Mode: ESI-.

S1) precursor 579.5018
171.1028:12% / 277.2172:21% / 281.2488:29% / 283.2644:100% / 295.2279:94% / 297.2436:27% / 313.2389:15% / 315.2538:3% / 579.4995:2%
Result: Ion formula probably C36H67O5-. (p = 0.68). Retention time: 11.1 min. Energy setting: 30.
Peak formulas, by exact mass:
579.4995 precursor
313.2389 C18H33O4-
297.2436 C18H33O3-
295.2279 C18H31O3-
283.2644 C18H35O2-
281.2488 C18H33O2-
277.2172 C18H29O2-
171.1028 C9H15O3-

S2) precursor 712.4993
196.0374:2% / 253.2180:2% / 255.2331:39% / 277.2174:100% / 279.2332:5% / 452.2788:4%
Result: Tentative formulas, best first: C39H70NO10- 0.52. The first would be C39H71NO10 as [M-H]-. If C39H70NO10-: assigned ions: 279.2332 C18H31O2-, 277.2174 C18H29O2-, 255.2331 C16H31O2-. Retention time: 11.1 min. Energy setting: 30.

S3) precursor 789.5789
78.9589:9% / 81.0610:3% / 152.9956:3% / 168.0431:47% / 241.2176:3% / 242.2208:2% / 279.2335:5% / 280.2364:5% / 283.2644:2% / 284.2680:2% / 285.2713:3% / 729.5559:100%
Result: Likely the lipid SM 36:2;O3 (C41H81N2O7P, [M+HCOO]-). (p = 0.83). Retention time: 11.0 min. Energy setting: 30.
Peak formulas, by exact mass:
729.5559 C40H78N2O7P-
279.2335 C18H31O2-
168.0431 C4H11NO4P-
78.9589 O3P-

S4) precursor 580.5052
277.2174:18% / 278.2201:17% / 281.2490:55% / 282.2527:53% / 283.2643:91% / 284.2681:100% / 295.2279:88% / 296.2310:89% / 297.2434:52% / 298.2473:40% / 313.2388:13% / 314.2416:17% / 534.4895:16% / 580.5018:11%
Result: Ion formula probably C36H67O5-. The selected precursor is its M+1 isotope peak. Retention time: 11.0 min. Energy setting: 30.

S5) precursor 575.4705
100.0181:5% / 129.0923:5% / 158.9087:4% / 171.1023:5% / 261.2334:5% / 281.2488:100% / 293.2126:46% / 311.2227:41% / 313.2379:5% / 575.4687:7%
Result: Ion formula probably C36H63O5-. (p = 0.84). Retention time: 11.0 min. Energy setting: 30.
Peak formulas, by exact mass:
575.4687 precursor
313.2379 C18H33O4-
311.2227 C18H31O4-
293.2126 C18H29O3-
281.2488 C18H33O2-
171.1023 C9H15O3-
129.0923 C7H13O2-

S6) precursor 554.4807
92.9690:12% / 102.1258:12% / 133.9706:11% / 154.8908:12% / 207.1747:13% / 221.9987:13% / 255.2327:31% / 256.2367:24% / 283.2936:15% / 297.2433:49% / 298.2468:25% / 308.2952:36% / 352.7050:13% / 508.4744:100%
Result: Ion formula probably C33H64NO5-. A better scan would help confirm this. (p = 0.86). Retention time: 11.0 min. Energy setting: 30.
Peak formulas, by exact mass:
508.4744 C32H62NO3-
308.2952 C20H38NO-
297.2433 C18H33O3-
255.2327 C16H31O2-
207.1747 C14H23O-

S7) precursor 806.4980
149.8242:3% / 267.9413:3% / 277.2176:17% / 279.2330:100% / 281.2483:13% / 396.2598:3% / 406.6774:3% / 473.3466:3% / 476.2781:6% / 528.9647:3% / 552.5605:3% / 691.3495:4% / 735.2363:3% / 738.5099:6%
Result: Tentatively the lipid PE 36:4 (C41H74NO8P, [M-H+HCOONa]-). This ion alone may not settle the call. (p = 0.54). Retention time: 10.9 min. Energy setting: 30.
Peak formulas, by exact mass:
281.2483 C18H33O2-
279.2330 C18H31O2-
277.2176 C18H29O2-

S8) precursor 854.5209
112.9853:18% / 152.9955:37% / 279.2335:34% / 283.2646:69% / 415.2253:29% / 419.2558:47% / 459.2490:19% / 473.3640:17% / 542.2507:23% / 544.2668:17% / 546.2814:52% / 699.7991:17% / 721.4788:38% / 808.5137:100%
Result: Ion formula probably C45H77NO12P-. (p = 0.82). Retention time: 11.1 min. Energy setting: 30.
Peak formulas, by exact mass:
808.5137 C44H75NO10P-
721.4788 C41H70O8P-
544.2668 C26H43NO9P-
542.2507 C26H41NO9P-
473.3640 C30H49O4-
459.2490 C22H37NO9-•
419.2558 C21H40O6P-
415.2253 C21H36O6P-
283.2646 C18H35O2-
279.2335 C18H31O2-
152.9955 C3H6O5P-

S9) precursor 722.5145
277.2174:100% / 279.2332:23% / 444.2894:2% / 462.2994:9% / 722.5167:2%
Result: Likely the lipid PE O-36:5 (C41H74NO7P, [M-H]-). (p = 0.84). Retention time: 11.0 min. Energy setting: 30.
Peak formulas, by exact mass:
722.5167 precursor
462.2994 C23H45NO6P-
279.2332 C18H31O2-
277.2174 C18H29O2-

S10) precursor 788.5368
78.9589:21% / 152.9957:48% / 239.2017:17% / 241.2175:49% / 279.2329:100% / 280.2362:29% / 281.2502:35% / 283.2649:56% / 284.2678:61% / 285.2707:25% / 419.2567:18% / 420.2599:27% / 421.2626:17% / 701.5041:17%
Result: Composition C42H77NO10P-; not identified further. The selected precursor is its M+2 isotope peak. (p = 0.91). Retention time: 11.0 min. Energy setting: 30.

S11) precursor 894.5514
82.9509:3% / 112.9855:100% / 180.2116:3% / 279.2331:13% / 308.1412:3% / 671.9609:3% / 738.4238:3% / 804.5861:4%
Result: Ion formula probably C48H81NO12P-. Some main peaks are unassigned, so the spectrum may be mixed. Retention time: 11.0 min. Energy setting: 30.

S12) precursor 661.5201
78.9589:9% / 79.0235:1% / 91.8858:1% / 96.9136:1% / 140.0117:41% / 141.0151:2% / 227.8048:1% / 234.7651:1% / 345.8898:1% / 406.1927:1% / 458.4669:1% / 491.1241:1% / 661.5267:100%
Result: Likely the lipid PE-Cer 34:1;O2 (C36H73N2O6P, [M-H]-). The selected precursor is its M+2 isotope peak. (p = 0.73). Retention time: 11.0 min. Energy setting: 30.

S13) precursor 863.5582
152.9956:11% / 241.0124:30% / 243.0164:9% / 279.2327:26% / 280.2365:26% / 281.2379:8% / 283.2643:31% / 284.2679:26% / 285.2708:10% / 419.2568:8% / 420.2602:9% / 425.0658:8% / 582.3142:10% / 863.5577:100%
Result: Ion formula probably C45H82O13P-. The selected precursor is its M+2 isotope peak. Retention time: 11.0 min. Energy setting: 30.

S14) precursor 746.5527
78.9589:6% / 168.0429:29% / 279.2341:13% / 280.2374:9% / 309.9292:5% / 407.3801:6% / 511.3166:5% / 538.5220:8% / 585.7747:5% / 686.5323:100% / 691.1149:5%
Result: Ion formula probably C40H78N2O8P-. The selected precursor is its M+1 isotope peak. Retention time: 11.1 min. Energy setting: 30.

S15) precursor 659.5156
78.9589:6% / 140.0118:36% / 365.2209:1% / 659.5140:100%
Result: Likely the lipid PE-Cer 34:1;O2 (C36H73N2O6P, [M-H]-). (p = 0.84). Retention time: 10.9 min. Energy setting: 30.
Peak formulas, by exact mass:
659.5140 precursor
140.0118 C2H7NO4P-
78.9589 O3P-

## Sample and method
Organism or sample type: Helicoverpa armigera
Mass spectrometer: Thermo Fusion Tribrid Orbitrap
Run details: material: whole larvae; medium: artificial diet; method: negative mode; treatment: artificial diet (control); time: mid response (12-24 h); sample source: Mid
Title: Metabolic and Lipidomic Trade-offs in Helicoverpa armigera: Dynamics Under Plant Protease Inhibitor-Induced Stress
